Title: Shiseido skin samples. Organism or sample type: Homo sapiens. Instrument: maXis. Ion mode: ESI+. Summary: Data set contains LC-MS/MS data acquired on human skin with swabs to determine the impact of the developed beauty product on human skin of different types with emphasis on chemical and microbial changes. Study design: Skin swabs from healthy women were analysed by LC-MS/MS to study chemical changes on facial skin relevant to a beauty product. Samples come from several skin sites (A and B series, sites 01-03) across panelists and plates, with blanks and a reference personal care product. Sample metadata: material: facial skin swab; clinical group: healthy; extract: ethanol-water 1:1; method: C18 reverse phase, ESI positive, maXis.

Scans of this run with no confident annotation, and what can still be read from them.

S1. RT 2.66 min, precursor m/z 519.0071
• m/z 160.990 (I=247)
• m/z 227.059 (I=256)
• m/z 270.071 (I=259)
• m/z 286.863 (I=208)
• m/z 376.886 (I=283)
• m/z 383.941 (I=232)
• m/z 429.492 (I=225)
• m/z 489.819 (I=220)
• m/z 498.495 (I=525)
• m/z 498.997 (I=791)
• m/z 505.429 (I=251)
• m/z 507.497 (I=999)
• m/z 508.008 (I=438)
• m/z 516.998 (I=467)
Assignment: Neutral losses: HF to 498.997. No confident formula. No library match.

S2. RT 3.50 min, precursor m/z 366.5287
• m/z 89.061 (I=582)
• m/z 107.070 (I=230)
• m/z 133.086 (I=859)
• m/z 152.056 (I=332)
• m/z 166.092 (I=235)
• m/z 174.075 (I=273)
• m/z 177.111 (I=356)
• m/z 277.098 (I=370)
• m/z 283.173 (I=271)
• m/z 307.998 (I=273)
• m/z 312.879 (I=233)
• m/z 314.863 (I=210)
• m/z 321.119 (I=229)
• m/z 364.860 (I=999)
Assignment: No confident formula. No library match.

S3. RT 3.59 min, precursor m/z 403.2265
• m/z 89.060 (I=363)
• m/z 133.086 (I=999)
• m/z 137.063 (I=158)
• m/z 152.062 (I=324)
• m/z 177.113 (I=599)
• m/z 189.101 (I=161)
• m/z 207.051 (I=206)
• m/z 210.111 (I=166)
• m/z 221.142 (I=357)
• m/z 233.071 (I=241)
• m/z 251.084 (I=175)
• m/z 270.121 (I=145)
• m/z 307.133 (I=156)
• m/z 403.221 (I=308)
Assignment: Tentative formulas, best first: C19H35N2O5S+ 0.13. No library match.

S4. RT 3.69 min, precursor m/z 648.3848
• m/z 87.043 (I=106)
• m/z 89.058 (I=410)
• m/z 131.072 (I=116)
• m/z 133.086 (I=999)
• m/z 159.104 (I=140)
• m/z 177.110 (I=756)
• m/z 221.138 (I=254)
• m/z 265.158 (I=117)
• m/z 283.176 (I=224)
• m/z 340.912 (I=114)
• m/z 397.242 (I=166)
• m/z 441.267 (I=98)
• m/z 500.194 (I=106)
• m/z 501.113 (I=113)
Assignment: No confident formula. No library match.

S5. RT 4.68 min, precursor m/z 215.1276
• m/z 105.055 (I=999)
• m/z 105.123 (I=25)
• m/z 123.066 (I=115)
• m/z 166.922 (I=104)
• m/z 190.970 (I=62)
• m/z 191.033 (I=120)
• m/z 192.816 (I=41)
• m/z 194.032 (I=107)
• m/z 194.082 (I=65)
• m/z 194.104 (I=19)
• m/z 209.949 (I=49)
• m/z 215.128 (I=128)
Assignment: Tentative formulas, best first: C11H19O4+ 0.17. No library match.

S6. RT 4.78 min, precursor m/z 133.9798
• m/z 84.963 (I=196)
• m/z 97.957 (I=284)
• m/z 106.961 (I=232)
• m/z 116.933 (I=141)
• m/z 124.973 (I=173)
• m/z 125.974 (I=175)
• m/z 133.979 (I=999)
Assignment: Reads as inorganic or metal-containing ion. (p = 0.80)

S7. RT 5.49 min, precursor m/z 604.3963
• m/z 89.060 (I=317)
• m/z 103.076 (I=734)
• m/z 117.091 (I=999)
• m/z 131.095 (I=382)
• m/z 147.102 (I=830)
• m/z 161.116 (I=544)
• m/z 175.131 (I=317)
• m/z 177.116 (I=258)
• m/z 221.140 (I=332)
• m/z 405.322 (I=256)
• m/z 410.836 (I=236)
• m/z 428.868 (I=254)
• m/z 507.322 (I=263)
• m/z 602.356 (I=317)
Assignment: Tentative formulas, best first: C31H59NO8P+ 0.08. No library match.

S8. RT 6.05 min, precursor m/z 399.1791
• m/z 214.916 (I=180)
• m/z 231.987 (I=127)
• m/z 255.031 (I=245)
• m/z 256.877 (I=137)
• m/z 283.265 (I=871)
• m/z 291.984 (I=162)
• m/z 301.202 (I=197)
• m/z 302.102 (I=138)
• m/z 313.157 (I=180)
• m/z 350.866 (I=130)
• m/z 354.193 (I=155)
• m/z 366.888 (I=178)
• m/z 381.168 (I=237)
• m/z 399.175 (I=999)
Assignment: Neutral losses: H2O to 381.168, H3PO4 to 301.202. No confident formula. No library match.

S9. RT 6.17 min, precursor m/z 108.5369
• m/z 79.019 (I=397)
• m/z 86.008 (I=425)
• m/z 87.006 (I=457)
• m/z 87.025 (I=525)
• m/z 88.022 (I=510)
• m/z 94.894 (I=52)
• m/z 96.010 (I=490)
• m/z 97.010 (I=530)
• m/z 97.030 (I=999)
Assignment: No confident formula. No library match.

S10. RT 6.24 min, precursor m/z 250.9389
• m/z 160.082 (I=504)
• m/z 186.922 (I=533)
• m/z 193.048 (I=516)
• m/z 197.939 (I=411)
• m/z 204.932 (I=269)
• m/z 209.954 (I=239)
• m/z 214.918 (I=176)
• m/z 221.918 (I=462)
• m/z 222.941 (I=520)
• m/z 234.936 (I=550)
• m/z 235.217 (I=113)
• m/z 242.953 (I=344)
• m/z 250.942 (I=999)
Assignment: Neutral losses: 2 H2O to 214.918, CH2O2 to 204.932, CH2O2 + H2O to 186.922. No confident formula. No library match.

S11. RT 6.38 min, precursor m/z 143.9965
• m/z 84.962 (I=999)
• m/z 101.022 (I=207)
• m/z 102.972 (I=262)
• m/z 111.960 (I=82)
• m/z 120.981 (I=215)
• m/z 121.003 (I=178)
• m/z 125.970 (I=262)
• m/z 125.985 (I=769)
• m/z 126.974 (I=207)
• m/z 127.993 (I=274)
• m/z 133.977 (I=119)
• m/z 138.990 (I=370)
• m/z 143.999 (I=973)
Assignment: Reads as inorganic or metal-containing ion. (p = 0.80)

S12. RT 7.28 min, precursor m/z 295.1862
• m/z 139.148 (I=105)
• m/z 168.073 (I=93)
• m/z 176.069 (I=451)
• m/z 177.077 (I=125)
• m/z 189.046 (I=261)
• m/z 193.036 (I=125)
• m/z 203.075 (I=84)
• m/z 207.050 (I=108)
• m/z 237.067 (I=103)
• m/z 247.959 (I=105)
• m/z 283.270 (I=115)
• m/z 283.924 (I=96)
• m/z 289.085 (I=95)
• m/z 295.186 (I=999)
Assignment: No confident formula. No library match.

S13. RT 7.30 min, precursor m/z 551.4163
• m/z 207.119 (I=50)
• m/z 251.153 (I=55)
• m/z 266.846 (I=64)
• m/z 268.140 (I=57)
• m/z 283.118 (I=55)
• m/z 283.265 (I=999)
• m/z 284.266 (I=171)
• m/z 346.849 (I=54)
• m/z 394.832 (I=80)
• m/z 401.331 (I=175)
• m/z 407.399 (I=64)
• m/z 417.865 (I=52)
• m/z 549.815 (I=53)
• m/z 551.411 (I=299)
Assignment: C29H59O9+; most likely C29H58O9 as [M+H]+. No structure assigned. Likely class: Glycerolipids. This scan alone may not settle the call. (p = 0.90).
Assigned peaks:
- m/z 551.411 precursor
- m/z 401.331 C23H45O5+
- m/z 283.265 C18H35O2+
- m/z 207.119 C16H15+
Ranked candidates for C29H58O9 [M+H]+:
- 0.04 CCCCCCCCCCCCCCCC(=O)OCCOCC(COCCOCCOCCO)OCCO (in silico)
- 0.04 CCCCCCCCCCCCCCCC(=O)OCCOCCOCC(O)COCCOCCOCCO (in silico)
- 0.03 CCCCCCCCCCCCCCCC(=O)OCCOC(COCCO)COCCOCCOCCO (in silico)
- 0.89 something else

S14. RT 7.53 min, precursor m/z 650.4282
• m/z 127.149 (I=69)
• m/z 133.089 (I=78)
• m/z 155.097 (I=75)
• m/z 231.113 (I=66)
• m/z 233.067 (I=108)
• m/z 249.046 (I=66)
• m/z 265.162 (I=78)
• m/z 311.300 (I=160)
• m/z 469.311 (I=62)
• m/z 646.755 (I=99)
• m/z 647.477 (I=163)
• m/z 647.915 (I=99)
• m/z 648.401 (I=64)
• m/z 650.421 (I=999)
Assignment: No confident formula. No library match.

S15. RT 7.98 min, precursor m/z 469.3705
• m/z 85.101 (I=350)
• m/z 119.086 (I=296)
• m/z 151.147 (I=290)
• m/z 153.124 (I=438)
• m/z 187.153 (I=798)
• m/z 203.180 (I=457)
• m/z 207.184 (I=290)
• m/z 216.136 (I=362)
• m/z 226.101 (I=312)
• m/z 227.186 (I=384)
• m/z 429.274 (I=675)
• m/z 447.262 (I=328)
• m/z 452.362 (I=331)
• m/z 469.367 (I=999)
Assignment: Ion formula probably C31H49O3+. This scan alone may not settle the call. Much of the strong signal is not assigned to this ion.

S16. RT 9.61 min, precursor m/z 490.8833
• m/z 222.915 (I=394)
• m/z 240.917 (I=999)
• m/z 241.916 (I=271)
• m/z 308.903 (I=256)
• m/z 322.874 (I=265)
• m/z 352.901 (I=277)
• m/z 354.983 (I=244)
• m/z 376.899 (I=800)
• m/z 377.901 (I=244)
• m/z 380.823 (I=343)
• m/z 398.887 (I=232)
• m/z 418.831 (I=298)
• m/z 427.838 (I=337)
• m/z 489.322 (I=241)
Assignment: No confident formula. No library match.

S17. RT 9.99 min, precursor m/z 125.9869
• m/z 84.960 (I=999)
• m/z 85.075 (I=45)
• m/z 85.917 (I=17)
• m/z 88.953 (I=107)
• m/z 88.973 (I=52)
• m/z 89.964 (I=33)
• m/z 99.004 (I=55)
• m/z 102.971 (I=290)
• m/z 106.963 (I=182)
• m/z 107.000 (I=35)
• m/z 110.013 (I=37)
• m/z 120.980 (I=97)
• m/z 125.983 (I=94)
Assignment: Reads as calcium adduct ion (CaC3H4NO2+). This scan alone may not settle the call. (p = 0.86)
